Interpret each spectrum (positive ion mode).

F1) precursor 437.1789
115.054 | 36 C9H7+
117.073 | 36
120.080 | 27
130.067 | 31
134.866 | 47
157.100 | 69 C12H13+
175.111 | 185 C12H15O+
195.122 | 32 C8H19O5+
235.130 | 163 C12H20NaO3+
236.138 | 36
243.172 | 27 C15H24NaO+ loss of C5H6O8
317.058 | 37
317.135 | 56 C16H22NaO5+ loss of C4H8O4
355.290 | 49
357.147 | 38
377.158 | 291 C20H25O7+ loss of H5NaO2
378.164 | 31
399.137 | 38
410.240 | 32
411.191 | 28
435.530 | 29
437.178 | 1000 precursor
Interpretation: Ion formula probably C20H30NaO9+. A better scan would help confirm this. Observed at 262 s.

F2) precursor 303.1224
159.043 | 186 C10H7O2+ loss of C7H12O3
177.053 | 95
195.063 | 61
207.065 | 1000 C11H11O4+ loss of C6H8O
208.068 | 97
275.128 | 155 C16H19O4+ loss of CO
285.109 | 34
303.124 | 123 precursor
Interpretation: Tentatively mycophenolic acid, COc1c(C)c2c(c(O)c1CC=C(C)CCC(=O)O)C(=O)OC2 (C17H20O6, [M+H-H2O]+). Observed at 270 s.
Chance of each structure for C17H20O6 [M+H-H2O]+: mycophenolic acid, COc1c(C)c2c(c(O)c1CC=C(C)CCC(=O)O)C(=O)OC2, p=62%; COc1c(C)c2c(c(O)c1CC=C(C)CCC(=O)O)CC(=O)O2, p=3%; not listed, p=35%

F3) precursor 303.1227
109.065 | 36
159.042 | 194
177.054 | 142 C10H9O3+ loss of C7H10O2
195.063 | 43
207.065 | 1000 C11H11O4+ loss of C6H8O
208.066 | 114
275.128 | 147 C16H19O4+ loss of CO
303.125 | 104 precursor
Interpretation: Tentatively mycophenolic acid, COc1c(C)c2c(c(O)c1CC=C(C)CCC(=O)O)C(=O)OC2 (C17H20O6, [M+H-H2O]+). Observed at 268 s.
Chance of each structure for C17H20O6 [M+H-H2O]+: mycophenolic acid, COc1c(C)c2c(c(O)c1CC=C(C)CCC(=O)O)C(=O)OC2, p=61%; COc1c(C)c2c(c(O)c1CC=C(C)CCC(=O)O)CC(=O)O2, p=3%; not listed, p=36%

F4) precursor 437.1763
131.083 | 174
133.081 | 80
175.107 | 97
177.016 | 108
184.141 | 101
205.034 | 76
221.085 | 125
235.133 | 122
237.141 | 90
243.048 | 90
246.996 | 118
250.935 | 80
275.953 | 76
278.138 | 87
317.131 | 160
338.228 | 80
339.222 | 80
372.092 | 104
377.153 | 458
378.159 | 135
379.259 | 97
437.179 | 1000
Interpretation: Composition C20H30NaO9+; not identified further. A better scan would help confirm this. Observed at 263 s.

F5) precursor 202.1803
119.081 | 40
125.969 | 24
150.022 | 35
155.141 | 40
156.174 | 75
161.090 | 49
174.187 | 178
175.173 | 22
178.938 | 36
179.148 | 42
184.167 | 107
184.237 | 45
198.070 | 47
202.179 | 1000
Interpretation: Ion formula probably C11H24NO2+. Observed at 268 s.

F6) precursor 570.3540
89.059 | 1000
102.067 | 149
133.085 | 520
134.088 | 93
155.098 | 329
168.114 | 103
177.112 | 379
188.104 | 125
199.134 | 117 C14H17N+•
221.138 | 178
243.153 | 119
283.178 | 130 C15H25NO4+•
313.157 | 109
326.851 | 101
329.888 | 143
382.874 | 103
471.139 | 101
485.309 | 98
489.205 | 96
563.338 | 101
563.680 | 130
564.653 | 167
Interpretation: Ion formula probably C30H53NO7P+. Observed at 242 s.

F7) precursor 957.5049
141.018 | 98 C6H5O4+
147.066 | 187
159.026 | 104
189.164 | 118 C14H21+
203.143 | 103 C14H19O+
205.156 | 87
261.184 | 205 C17H25O2+
305.090 | 90
309.127 | 107 C23H17O+
419.333 | 87
437.340 | 1000 C30H45O2+
438.344 | 325
439.347 | 91
455.350 | 969 C30H47O3+
456.356 | 422
613.378 | 192 C29H57O13+
614.373 | 138
619.424 | 101
631.377 | 169
649.400 | 275 C29H61O15+
811.446 | 210 C42H67O15+ loss of C6H10O4
957.504 | 235 precursor
Interpretation: Likely formula C48H76O19 ([M+H]+, ion C48H77O19+). Observed at 259 s.

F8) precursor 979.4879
159.112 | 64
187.091 | 62
220.017 | 74
243.113 | 60
331.105 | 74
340.044 | 72
390.079 | 62 C15H18O12+•
415.129 | 97
421.350 | 70 C23H49O6+
437.343 | 62
445.127 | 162 C26H21O7+
457.363 | 88 C28H50NaO3+
459.379 | 64 C28H52NaO3+
489.117 | 86 C27H21O9+
507.131 | 255 C18H28NaO15+
508.149 | 107
525.147 | 60
595.280 | 82 C23H47O17+
680.967 | 70
728.074 | 66
879.557 | 60
979.482 | 1000 precursor
Interpretation: Ion formula probably C48H76NaO19+. Observed at 258 s.

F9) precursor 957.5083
135.117 | 106 C10H15+
141.018 | 209 C6H5O4+
159.027 | 115
189.167 | 141
219.174 | 113 C15H23O+
261.183 | 117 C17H25O2+
305.087 | 100 C12H17O9+
419.329 | 153 C30H43O+
437.344 | 855
438.346 | 325
455.352 | 1000 C30H47O3+
456.354 | 250
474.368 | 89
595.357 | 109
613.376 | 232 C29H57O13+
619.415 | 89
631.386 | 296 C29H59O14+
649.393 | 301 C36H57O10+
650.407 | 130
811.443 | 160 C42H67O15+ loss of C6H10O4
812.453 | 167 C42H68O15+•
957.508 | 385 precursor
Interpretation: Likely formula C48H76O19 ([M+H]+, ion C48H77O19+). Observed at 258 s.

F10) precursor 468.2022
120.080 | 141 C8H10N+
159.042 | 143
166.084 | 58
167.089 | 46
177.053 | 128 C10H9O3+
178.057 | 38
195.065 | 79 C10H11O4+
207.065 | 1000 C11H11O4+
208.067 | 123
275.129 | 93
285.112 | 63 C17H17O4+ loss of C9H13NO3
303.119 | 200
304.124 | 73
321.134 | 258 C20H19NO3+•
322.142 | 41 C20H20NO3+ loss of C6H10O4
422.198 | 500
423.202 | 158
424.205 | 31
450.188 | 57
468.204 | 411 precursor
Interpretation: Tentatively COc1c(C)c2c(c(O)c1CC=C(C)CCC(=O)NC(Cc1ccccc1)C(=O)O)C(=O)OC2 (C26H29NO7, [M+H]+). Observed at 292 s.
Chance of each structure for C26H29NO7 [M+H]+: COc1c(C)c2c(c(O)c1CC=C(C)CCC(=O)NC(Cc1ccccc1)C(=O)O)C(=O)OC2, p=65%; not listed, p=35%

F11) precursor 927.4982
141.016 | 146
173.130 | 136
201.161 | 267
205.161 | 139
231.172 | 131
243.125 | 177
279.106 | 141 C11H19O8+
301.213 | 113
397.315 | 182
419.327 | 154
437.341 | 943 C30H45O2+
438.341 | 203
455.349 | 1000 C30H47O3+
456.361 | 396
613.378 | 172 C29H57O13+
614.396 | 226
619.416 | 149 C36H59O8+
631.383 | 190 C36H55O9+
632.394 | 131
649.387 | 211
781.433 | 113 C41H65O14+ loss of C6H10O4
782.436 | 121
Interpretation: Ion formula probably C47H75O18+. A better scan would help confirm this. Observed at 262 s.
Chance of each structure for C47H74O18 [M+H]+: CC1OC(OC2C(OC3C(OC4CCC5(C)C(CCC6(C)C5CC=C5C7CC(C)(CO)CC(=O)C7(C)CCC56C)C4(C)CO)OC(C(=O)O)C(O)C3O)OCC(O)C2O)C(O)C(O)C1O, p=12%; CC1OC(OC2C(OC3C(OC4CCC5(C)C(CCC6(C)C5C(=O)C=C5C7CC(C)(C)CC(O)C7(C)CCC56C)C4(C)CO)OC(C(=O)O)C(O)C3O)OCC(O)C2O)C(O)C(O)C1O, p=4%; not listed, p=84%

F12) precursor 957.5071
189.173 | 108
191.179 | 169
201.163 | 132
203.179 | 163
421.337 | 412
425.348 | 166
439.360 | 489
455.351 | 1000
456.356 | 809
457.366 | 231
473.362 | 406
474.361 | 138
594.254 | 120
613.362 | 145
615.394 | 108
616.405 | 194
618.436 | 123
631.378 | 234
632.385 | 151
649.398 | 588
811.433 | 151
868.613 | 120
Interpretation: Ion formula probably C48H77O19+. A better scan would help confirm this. Observed at 254 s.

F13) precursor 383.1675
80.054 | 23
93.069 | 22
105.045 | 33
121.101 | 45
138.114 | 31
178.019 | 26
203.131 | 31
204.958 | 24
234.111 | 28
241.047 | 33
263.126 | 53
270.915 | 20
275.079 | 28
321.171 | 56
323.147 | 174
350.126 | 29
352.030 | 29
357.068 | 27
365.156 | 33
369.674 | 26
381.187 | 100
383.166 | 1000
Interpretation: Ion formula probably C17H28NaO8+. Observed at 282 s.

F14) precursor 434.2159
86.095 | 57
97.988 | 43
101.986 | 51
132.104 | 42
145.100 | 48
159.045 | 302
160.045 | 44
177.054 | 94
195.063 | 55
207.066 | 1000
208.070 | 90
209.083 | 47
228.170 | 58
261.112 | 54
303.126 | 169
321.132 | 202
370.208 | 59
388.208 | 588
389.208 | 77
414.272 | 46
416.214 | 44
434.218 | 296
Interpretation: Ion formula probably C23H32NO7+. A better scan would help confirm this. Observed at 291 s.

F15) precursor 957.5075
141.019 | 80 C6H5O4+
147.064 | 92 C6H11O4+
201.161 | 110
219.173 | 85 C15H23O+
231.174 | 72 C16H23O+
261.185 | 156 C17H25O2+
419.337 | 148 C23H47O6+
437.340 | 712 C30H45O2+
438.349 | 190 C30H46O2+•
439.350 | 95
455.350 | 1000 C30H47O3+
456.357 | 334
613.376 | 188 C29H57O13+
614.383 | 124
619.425 | 114
631.384 | 211 C36H55O9+
632.383 | 75
649.395 | 215 C36H57O10+
650.395 | 136
795.456 | 84
811.444 | 164 C42H67O15+ loss of C6H10O4
957.508 | 292 precursor
Interpretation: Likely formula C48H76O19 ([M+H]+, ion C48H77O19+). Observed at 258 s.

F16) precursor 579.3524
80.053 | 98
87.042 | 62
89.060 | 1000
124.080 | 94
133.086 | 811
134.088 | 166
144.077 | 87
146.095 | 103
155.099 | 272
166.090 | 156
168.106 | 128
177.111 | 784
178.114 | 71
199.127 | 308
221.137 | 387
243.151 | 213
250.147 | 62
265.163 | 67 C12H25O6+
287.143 | 80 C21H19O+
503.297 | 77 C29H43O7+ loss of C3H8O2
576.645 | 64
576.971 | 62
Interpretation: Ion formula probably C32H51O9+. A better scan would help confirm this. Observed at 243 s.

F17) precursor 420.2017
120.080 | 76 C8H10N+
125.134 | 67
197.157 | 67
207.065 | 1000 C11H11O4+
208.075 | 162 C14H10NO+
214.138 | 109
285.960 | 67
286.115 | 86
303.124 | 277 C20H17NO2+•
315.303 | 66
321.130 | 295
322.136 | 104
344.113 | 60
356.214 | 91
361.170 | 84
374.193 | 905
374.232 | 162
375.202 | 333 C21H29NO5+•
402.197 | 106
402.248 | 69
418.252 | 66
420.200 | 432 precursor
Interpretation: Ion formula probably C22H30NO7+. Observed at 273 s.
Chance of each structure for C22H29NO7 [M+H]+: COc1c(C)c2c(c(O)c1CC=C(C)CCC(=O)NC(C(=O)O)C(C)C)C(=O)OC2, p=22%; COc1c(C)c2c(c(O)c1CC=C(C)CCC(=O)OCN1CCOCC1)C(=O)OC2, p=6%; not listed, p=72%

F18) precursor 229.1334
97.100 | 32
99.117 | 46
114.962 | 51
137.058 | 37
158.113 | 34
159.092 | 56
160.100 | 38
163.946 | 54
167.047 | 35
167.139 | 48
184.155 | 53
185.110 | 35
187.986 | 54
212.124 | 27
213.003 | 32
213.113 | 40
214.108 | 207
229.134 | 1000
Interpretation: Likely formula C14H16N2O ([M+H]+, ion C14H17N2O+). Observed at 253 s.

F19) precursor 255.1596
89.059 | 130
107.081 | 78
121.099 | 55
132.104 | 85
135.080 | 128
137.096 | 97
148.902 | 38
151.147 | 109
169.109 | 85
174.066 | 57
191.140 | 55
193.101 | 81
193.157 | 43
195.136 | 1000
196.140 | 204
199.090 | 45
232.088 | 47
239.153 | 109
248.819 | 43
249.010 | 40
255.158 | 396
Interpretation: Composition C14H23O4+; not identified further. A better scan would help confirm this. Observed at 276 s.

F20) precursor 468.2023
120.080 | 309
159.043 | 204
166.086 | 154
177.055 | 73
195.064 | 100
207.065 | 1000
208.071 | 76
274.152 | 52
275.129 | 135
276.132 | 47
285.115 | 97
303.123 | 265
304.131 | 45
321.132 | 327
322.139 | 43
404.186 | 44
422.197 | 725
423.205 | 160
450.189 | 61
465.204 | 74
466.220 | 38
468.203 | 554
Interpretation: Mass differences fit CH2O2 to 422.197. Low-mass fragments fit 120.080 C8H10N+. Candidate ion formulas, none certain: C21H35NNaO7S+ (score 0.13, explains 94%). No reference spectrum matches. Observed at 293 s.

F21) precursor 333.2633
95.085 | 64 C7H11+
109.099 | 134
113.095 | 95 C7H13O+
121.101 | 58 C9H13+
127.114 | 100
135.115 | 83
137.113 | 42
137.130 | 79
147.119 | 95
165.127 | 44 C11H17O+ loss of C7H20O4
169.126 | 84
183.140 | 43
185.115 | 59
201.149 | 108
203.130 | 102
217.140 | 75
233.228 | 50
251.249 | 46
261.219 | 85
279.231 | 1000 C18H31O2+ loss of 3 H2O
280.235 | 214
297.243 | 134 C18H33O3+ loss of 2 H2O
Interpretation: Composition C18H37O5+; not identified further. A better scan would help confirm this. Observed at 292 s.

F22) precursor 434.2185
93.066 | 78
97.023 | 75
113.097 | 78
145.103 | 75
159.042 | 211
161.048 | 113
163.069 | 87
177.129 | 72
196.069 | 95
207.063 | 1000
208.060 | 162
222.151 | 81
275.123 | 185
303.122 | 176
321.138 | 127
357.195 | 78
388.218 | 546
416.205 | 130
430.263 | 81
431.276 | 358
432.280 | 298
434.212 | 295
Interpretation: Ion formula probably C23H32NO7+. Much of the strong signal is not assigned to this ion. Observed at 287 s.

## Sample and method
Sample origin: Homo sapiens
Instrument: maXis impact HD
Run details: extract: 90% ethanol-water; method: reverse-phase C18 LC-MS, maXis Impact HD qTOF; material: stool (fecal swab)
Project: American Gut Phase 1 - Metabolomics
